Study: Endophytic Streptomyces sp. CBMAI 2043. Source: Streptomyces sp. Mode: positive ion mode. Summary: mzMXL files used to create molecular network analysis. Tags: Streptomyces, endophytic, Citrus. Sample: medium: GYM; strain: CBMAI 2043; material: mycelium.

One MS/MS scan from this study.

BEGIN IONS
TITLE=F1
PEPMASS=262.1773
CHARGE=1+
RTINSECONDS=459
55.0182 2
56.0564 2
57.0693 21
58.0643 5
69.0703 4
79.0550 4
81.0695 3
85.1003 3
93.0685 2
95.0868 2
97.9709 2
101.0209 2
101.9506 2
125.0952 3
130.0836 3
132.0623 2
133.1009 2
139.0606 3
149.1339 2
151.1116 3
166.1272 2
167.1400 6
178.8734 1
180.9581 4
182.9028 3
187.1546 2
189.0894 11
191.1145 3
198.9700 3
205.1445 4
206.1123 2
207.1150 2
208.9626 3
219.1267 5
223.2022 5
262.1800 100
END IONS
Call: Best ion formula, uncertain: C16H24NO2+.
